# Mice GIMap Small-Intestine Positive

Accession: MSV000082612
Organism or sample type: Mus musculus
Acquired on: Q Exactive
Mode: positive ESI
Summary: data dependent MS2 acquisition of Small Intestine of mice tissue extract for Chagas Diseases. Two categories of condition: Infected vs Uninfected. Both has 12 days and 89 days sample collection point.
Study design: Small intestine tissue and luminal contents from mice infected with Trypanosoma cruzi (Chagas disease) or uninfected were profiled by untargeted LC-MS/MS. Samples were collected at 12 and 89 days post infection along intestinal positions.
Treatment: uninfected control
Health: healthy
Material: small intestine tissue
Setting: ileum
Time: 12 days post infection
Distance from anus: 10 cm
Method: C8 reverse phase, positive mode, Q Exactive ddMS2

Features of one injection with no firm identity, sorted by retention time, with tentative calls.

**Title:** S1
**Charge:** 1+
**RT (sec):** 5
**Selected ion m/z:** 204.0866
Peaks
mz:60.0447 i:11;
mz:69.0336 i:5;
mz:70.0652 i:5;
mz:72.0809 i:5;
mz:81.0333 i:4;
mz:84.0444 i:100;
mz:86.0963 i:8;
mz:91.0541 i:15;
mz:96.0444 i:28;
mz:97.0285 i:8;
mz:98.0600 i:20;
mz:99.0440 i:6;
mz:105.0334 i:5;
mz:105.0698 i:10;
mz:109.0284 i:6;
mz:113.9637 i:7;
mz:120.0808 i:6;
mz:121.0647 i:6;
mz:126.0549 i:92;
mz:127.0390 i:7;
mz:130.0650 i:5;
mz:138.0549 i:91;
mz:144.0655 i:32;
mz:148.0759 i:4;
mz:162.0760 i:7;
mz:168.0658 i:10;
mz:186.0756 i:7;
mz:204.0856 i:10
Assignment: [M+H-H2O]+ of C8H15NO6; probably N-acetylglucosamine, CC(=O)NC1C(O)OC(CO)C(O)C1O or a near isomer. Class: Organooxygen compounds.
Candidates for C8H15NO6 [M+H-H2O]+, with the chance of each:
  N-acetylglucosamine, CC(=O)NC1C(O)OC(CO)C(O)C1O (0.26)
  N-Acetyl-D-Mannosamine, CC(=O)NC(C=O)C(O)C(O)C(O)CO (0.05)
  none of these (0.69)
Peak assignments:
  204.0856 = C8H14NO5+ precursor
  186.0756 = C8H12NO4+ (loss of H2O)
  168.0658 = C8H10NO3+ (loss of 2 H2O)
  162.0760 = C6H12NO4+ (loss of C2H2O)
  144.0655 = C6H10NO3+ (loss of C2H4O2)
  138.0549 = C7H8NO2+ (loss of CH6O3)
  127.0390 = C6H7O3+ (loss of C2H7NO2)
  126.0549 = C6H8NO2+ (loss of C2H6O3)
  109.0284 = C6H5O2+ (loss of C2H9NO3)
  105.0334 = C7H5O+ (loss of CH9NO4)
  99.0440 = C5H7O2+ (loss of C3H7NO3)
  98.0600 = C5H8NO+ (loss of C3H6O4)
  97.0285 = C5H5O2+ (loss of C3H9NO3)
  96.0444 = C5H6NO+ (loss of C3H8O4)
  91.0541 = C7H7+ (loss of CH7NO5)
  86.0963 = C5H12N+ (loss of C3H2O5)
  84.0444 = C4H6NO+ (loss of C4H8O4)
  81.0333 = C5H5O+ (loss of C3H9NO4)
  72.0809 = C4H10N+ (loss of C4H4O5)
  70.0652 = C4H8N+ (loss of C4H6O5)
  69.0336 = C4H5O+ (loss of C4H9NO4)
  60.0447 = C2H6NO+ (loss of C6H8O4)

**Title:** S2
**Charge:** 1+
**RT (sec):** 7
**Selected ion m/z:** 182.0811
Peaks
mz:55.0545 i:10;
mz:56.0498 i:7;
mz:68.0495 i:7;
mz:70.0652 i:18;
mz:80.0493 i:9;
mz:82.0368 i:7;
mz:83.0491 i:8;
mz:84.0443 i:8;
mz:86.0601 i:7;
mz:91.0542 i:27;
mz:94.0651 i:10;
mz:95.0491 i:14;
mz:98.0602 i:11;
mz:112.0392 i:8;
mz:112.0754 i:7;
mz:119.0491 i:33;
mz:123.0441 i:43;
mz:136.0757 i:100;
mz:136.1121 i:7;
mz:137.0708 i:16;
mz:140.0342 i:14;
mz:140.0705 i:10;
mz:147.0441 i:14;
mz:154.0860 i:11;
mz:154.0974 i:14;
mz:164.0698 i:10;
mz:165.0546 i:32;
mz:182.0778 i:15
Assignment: Tentatively Tyrosine, NC(Cc1ccc(O)cc1)C(=O)O or a related isomer (C9H11NO3, [M+H]+). Class: Carboxylic acids and derivatives.
Candidates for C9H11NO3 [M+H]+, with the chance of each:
  Tyrosine, NC(Cc1ccc(O)cc1)C(=O)O (0.43)
  none of these (0.57)
Peak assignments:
  165.0546 = C9H9O3+ (loss of NH3)
  164.0698 = C9H10NO2+ (loss of H2O)
  154.0860 = C8H12NO2+ (loss of CO)
  147.0441 = C9H7O2+ (loss of H2O + NH3)
  140.0705 = C7H10NO2+ (loss of C2H2O)
  140.0342 = C6H6NO3+ (loss of C3H6)
  136.0757 = C8H10NO+ (loss of CH2O2)
  123.0441 = C7H7O2+ (loss of C2H5NO)
  119.0491 = C8H7O+ (loss of CH5NO2)
  112.0754 = C6H10NO+ (loss of C3H2O2)
  112.0392 = C5H6NO2+ (loss of C4H6O)
  98.0602 = C5H8NO+ (loss of C4H4O2)
  95.0491 = C6H7O+ (loss of C3H5NO2)
  94.0651 = C6H8N+ (loss of C3H4O3)
  91.0542 = C7H7+ (loss of C2H5NO3)
  86.0601 = C4H8NO+ (loss of C5H4O2)
  84.0443 = C4H6NO+ (loss of C5H6O2)
  83.0491 = C5H7O+ (loss of C4H5NO2)
  80.0493 = C5H6N+ (loss of C4H6O3)
  70.0652 = C4H8N+ (loss of C5H4O3)
  68.0495 = C4H6N+ (loss of C5H6O3)
  56.0498 = C3H6N+ (loss of C6H6O3)
  55.0545 = C4H7+ (loss of C5H5NO3)

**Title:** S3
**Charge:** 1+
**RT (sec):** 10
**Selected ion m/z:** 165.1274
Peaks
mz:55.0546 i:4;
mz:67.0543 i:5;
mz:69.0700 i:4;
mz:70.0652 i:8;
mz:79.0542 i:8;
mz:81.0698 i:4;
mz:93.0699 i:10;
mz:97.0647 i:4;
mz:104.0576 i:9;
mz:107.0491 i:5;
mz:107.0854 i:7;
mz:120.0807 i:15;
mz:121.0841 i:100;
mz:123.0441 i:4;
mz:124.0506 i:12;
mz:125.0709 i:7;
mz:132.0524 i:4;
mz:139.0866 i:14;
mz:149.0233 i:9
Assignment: Low-mass fragments fit 120.0807 C8H10N+, 107.0854 C8H11+, 93.0699 C7H9+, 79.0542 C6H7+.

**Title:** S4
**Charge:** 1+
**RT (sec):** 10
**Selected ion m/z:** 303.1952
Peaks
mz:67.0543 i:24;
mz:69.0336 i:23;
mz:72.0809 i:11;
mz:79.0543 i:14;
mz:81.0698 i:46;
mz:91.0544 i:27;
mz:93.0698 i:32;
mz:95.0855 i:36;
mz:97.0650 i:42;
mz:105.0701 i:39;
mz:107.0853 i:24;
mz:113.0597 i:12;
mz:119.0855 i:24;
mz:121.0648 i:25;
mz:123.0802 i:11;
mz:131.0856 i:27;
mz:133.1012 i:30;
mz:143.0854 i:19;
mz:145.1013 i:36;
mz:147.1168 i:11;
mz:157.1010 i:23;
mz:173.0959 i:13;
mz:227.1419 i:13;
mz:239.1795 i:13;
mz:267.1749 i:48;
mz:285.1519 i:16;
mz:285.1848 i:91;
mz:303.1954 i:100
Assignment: Losses from the precursor: H2O to 285.1848, 2 H2O to 267.1749, CH2O2 + H2O to 239.1795. Low-mass fragments fit 157.1010 C12H13+, 147.1168 C11H15+, 145.1013 C11H13+, 143.0854 C11H11+, 133.1012 C10H13+, 131.0856 C10H11+, 123.0802 C8H11O+, 121.0648 C8H9O+, 119.0855 C9H11+, 113.0597 C6H9O2+, 107.0853 C8H11+, 105.0701 C8H9+, 97.0650 C6H9O+, 95.0855 C7H11+, 93.0698 C7H9+, 91.0544 C7H7+, 81.0698 C6H9+, 79.0543 C6H7+, 72.0809 C4H10N+, 69.0336 C4H5O+, 67.0543 C5H7+. Often a marker: 91.0544 (benzyl or tropylium); isomers are possible.

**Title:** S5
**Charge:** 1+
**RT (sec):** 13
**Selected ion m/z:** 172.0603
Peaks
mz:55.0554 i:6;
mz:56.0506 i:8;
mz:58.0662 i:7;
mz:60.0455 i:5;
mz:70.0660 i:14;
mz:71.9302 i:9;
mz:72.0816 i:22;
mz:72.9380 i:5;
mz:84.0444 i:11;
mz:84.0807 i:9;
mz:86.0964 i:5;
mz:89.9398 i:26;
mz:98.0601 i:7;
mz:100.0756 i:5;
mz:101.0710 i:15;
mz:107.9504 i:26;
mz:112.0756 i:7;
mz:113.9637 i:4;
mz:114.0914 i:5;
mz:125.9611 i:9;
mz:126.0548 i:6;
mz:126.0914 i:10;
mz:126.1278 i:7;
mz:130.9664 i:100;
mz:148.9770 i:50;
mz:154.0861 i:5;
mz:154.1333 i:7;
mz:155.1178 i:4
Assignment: The ion is C7H10NO4+. This scan alone may not settle the call. Some main peaks are unassigned, so the spectrum may be mixed.

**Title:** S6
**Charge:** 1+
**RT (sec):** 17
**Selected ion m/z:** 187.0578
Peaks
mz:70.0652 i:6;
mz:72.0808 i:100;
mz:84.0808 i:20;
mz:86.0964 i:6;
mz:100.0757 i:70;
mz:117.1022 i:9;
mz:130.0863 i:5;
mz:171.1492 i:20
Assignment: Not annotated.

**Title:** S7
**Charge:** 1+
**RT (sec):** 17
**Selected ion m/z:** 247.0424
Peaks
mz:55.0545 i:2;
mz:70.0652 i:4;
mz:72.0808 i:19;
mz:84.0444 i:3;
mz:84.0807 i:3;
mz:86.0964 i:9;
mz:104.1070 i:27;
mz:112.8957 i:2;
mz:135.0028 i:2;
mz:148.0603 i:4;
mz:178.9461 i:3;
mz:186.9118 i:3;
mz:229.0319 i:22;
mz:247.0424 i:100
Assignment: Candidate ion formulas, none certain: C5H15N2O5S2+ 0.18. Losses from the precursor: H2O to 229.0319. Low-mass fragments fit 84.0444 C4H6NO+.

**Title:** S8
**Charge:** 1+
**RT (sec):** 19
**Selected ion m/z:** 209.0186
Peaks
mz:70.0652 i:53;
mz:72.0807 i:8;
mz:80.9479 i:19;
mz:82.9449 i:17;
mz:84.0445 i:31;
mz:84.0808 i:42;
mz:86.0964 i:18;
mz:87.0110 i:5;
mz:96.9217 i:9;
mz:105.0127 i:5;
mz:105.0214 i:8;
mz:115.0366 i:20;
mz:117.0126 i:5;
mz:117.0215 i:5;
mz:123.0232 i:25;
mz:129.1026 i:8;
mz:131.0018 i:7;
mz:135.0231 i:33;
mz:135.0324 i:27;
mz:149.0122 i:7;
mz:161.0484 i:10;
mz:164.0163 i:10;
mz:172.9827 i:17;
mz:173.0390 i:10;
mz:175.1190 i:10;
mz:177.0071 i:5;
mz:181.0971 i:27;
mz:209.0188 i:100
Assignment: Low-mass fragments fit 84.0445 C4H6NO+. Often a marker: 84.0445 (glutamate or glutamine fragment); isomers are possible.

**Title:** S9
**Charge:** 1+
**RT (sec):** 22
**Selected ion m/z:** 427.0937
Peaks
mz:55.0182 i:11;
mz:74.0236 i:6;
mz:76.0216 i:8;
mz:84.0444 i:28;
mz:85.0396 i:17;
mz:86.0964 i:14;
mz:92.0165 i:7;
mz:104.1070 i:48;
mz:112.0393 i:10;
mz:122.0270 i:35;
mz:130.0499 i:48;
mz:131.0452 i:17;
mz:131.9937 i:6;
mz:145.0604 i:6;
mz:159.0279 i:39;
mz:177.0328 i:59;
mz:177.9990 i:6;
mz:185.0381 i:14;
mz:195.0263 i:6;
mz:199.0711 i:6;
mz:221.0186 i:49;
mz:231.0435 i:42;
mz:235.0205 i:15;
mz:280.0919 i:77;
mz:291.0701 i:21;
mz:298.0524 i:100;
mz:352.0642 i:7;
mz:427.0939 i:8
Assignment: Losses from the precursor: C5H7NO3 to 298.0524. Low-mass fragments fit 145.0604 C5H9N2O3+, 130.0499 C5H8NO3+, 112.0393 C5H6NO2+, 104.1070 C5H14NO+, 86.0964 C5H12N+, 85.0396 C3H5N2O+, 84.0444 C4H6NO+, 74.0236 C2H4NO2+, 55.0182 C3H3O+. Often a marker: 104.1070 (choline), 84.0444 (glutamate or glutamine fragment); isomers are possible.

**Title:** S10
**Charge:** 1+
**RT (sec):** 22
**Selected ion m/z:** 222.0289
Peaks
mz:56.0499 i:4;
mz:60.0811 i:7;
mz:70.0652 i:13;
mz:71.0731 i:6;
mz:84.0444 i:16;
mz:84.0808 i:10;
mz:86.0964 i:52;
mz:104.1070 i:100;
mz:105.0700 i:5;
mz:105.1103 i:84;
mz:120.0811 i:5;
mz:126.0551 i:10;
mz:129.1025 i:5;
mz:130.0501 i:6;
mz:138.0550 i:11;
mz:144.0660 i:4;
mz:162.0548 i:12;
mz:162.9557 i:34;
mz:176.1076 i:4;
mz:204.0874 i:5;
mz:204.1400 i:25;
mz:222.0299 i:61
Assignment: Best ion formula, uncertain: C5H14KNO4P+. This ion alone may not settle the call.
Peak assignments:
  222.0299 = C5H14KNO4P+ precursor
  162.9557 = C2H5KO4P+ (loss of C3H9N)
  104.1070 = C5H14NO+ (loss of KO3P)
  86.0964 = C5H12N+ (loss of H2KO4P)
  84.0808 = C5H10N+ (loss of H4KO4P)
  84.0444 = C4H6NO+ (loss of CH8KO3P)
  70.0652 = C4H8N+ (loss of CH6KO4P)
  60.0811 = C3H10N+ (loss of C2H4KO4P)
  56.0499 = C3H6N+ (loss of C2H8KO4P)

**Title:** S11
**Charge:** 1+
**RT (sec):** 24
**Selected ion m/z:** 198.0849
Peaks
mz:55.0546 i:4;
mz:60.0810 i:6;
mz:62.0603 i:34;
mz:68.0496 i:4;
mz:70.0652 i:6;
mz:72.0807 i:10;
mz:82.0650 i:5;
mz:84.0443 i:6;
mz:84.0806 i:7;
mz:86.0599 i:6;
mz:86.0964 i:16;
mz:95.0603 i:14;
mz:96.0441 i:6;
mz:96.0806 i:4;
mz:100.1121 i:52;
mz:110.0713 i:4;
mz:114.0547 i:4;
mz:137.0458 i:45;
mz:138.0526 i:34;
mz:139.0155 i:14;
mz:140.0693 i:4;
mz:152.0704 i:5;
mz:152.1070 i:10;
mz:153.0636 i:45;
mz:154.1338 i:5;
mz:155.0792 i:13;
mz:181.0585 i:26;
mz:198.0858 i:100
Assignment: The ion is C6H13N3NaO3+. Class: Carboxylic acids and derivatives.
Peak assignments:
  198.0858 = C6H13N3NaO3+ precursor
  181.0585 = C6H10N2NaO3+ (loss of NH3)
  155.0792 = C5H12N2NaO2+ (loss of HNCO)
  153.0636 = C5H10N2NaO2+ (loss of CH3NO)
  138.0526 = C5H9NNaO2+ (loss of CH4N2O)
  114.0547 = C5H8NO2+ (loss of CH5N2NaO)
  110.0713 = C5H8N3+ (loss of CH5NaO3)
  96.0806 = C6H10N+ (loss of H3N2NaO3)
  96.0441 = C5H6NO+ (loss of CH7N2NaO2)
  95.0603 = C5H7N2+ (loss of CH6NNaO3)
  86.0964 = C5H12N+ (loss of CHN2NaO3)
  86.0599 = C4H8NO+ (loss of C2H5N2NaO2)
  84.0806 = C5H10N+ (loss of CH3N2NaO3)
  84.0443 = C4H6NO+ (loss of C2H7N2NaO2)
  82.0650 = C5H8N+ (loss of CH5N2NaO3)
  72.0807 = C4H10N+ (loss of C2H3N2NaO3)
  70.0652 = C4H8N+ (loss of C2H5N2NaO3)
  68.0496 = C4H6N+ (loss of C2H7N2NaO3)
  62.0603 = C2H8NO+ (loss of C4H5N2NaO2)
  60.0810 = C3H10N+ (loss of C3H3N2NaO3)
  55.0546 = C4H7+ (loss of C2H6N3NaO3)

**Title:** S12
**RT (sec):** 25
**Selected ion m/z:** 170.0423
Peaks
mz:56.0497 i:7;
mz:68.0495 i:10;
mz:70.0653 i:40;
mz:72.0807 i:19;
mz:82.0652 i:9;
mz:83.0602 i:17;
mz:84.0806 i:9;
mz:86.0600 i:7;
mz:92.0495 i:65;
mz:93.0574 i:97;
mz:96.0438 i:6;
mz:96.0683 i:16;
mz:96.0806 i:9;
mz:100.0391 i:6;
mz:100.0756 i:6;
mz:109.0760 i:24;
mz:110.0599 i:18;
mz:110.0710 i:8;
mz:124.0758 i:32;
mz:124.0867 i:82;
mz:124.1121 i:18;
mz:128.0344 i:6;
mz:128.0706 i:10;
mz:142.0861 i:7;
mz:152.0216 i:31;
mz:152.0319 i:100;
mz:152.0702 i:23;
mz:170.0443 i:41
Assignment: Tentatively glutamic acid, NC(CCC(=O)O)C(=O)O (C5H9NO4, [M+Na]+).

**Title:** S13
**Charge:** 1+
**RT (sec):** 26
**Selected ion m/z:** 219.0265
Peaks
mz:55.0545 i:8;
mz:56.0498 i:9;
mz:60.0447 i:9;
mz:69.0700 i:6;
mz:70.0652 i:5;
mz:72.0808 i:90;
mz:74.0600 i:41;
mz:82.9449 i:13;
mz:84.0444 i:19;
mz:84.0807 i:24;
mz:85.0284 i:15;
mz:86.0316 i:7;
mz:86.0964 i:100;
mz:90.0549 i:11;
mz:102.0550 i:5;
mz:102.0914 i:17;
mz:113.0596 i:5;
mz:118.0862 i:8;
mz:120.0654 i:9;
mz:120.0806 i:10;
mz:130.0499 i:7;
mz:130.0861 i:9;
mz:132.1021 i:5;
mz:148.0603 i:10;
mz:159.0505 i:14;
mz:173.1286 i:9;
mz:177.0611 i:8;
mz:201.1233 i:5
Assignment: Low-mass fragments fit 130.0499 C5H8NO3+, 102.0550 C4H8NO2+, 90.0549 C3H8NO2+, 85.0284 C4H5O2+, 84.0444 C4H6NO+, 74.0600 C3H8NO+, 60.0447 C2H6NO+, 56.0498 C3H6N+. Often a marker: 84.0444 (glutamate or glutamine fragment); isomers are possible.

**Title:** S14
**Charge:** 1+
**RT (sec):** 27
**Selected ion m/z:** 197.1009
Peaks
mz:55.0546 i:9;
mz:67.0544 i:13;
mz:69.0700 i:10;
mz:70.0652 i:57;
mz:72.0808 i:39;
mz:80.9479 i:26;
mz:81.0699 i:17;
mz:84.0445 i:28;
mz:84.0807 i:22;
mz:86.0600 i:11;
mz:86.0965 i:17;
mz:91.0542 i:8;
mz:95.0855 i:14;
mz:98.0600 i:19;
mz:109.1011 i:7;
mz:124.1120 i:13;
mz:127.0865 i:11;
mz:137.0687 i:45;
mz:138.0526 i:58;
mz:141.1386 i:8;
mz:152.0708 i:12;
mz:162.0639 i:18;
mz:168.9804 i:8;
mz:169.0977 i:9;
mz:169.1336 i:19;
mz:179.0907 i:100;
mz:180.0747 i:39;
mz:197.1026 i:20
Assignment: Likely Arginine, NC(N)=NCCCC(N)C(=O)O (C6H14N4O2, [M+Na]+). Class: Carboxylic acids and derivatives.
Candidates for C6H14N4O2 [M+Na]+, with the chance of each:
  Arginine, NC(N)=NCCCC(N)C(=O)O (0.77)
  none of these (0.23)
Peak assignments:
  197.1026 = C6H14N4NaO2+ precursor
  180.0747 = C6H11N3NaO2+ (loss of NH3)
  179.0907 = C6H12N4NaO+ (loss of H2O)
  138.0526 = C5H9NNaO2+ (loss of CH5N3)
  137.0687 = C5H10N2NaO+ (loss of CH4N2O)
  127.0865 = C6H11N2O+ (loss of H3N2NaO)
  98.0600 = C5H8NO+ (loss of CH6N3NaO)
  86.0965 = C5H12N+ (loss of CH2N3NaO2)
  86.0600 = C4H8NO+ (loss of C2H6N3NaO)
  84.0807 = C5H10N+ (loss of CH4N3NaO2)
  84.0445 = C4H6NO+ (loss of C2H8N3NaO)
  72.0808 = C4H10N+ (loss of C2H4N3NaO2)
  70.0652 = C4H8N+ (loss of C2H6N3NaO2)
  55.0546 = C4H7+ (loss of C2H7N4NaO2)

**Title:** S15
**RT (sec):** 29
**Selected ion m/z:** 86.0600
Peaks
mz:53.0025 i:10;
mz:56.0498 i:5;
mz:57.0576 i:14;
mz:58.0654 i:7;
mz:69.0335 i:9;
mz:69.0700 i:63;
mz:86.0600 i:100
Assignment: Likely formula C4H7NO ([M+H]+, ion C4H8NO+).

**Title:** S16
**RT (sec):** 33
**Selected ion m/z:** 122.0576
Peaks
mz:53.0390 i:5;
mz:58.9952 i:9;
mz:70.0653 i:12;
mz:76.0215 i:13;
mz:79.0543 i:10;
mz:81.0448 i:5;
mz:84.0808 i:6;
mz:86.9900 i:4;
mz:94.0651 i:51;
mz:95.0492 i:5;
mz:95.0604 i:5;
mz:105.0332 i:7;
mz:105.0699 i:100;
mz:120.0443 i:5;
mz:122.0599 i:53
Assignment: Likely formula C7H7NO ([M+H]+, ion C7H8NO+).

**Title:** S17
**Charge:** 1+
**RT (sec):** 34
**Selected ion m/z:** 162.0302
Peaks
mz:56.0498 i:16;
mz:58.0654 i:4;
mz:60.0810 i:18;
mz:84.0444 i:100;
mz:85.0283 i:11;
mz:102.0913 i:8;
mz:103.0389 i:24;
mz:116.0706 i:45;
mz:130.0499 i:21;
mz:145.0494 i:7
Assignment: Low-mass fragments fit 85.0283 C4H5O2+, 84.0444 C4H6NO+, 56.0498 C3H6N+. Often a marker: 84.0444 (glutamate or glutamine fragment); isomers are possible.

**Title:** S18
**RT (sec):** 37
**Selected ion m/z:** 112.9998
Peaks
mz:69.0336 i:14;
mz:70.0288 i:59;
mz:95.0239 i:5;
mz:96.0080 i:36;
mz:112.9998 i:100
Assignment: No annotation.

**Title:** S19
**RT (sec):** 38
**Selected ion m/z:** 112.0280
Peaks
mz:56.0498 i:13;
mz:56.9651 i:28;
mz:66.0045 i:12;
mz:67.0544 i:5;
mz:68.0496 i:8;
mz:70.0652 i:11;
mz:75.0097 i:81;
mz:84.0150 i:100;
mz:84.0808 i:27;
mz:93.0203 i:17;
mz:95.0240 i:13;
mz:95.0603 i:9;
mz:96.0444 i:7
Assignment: Low-mass fragments fit 95.0240 C4H3N2O+.
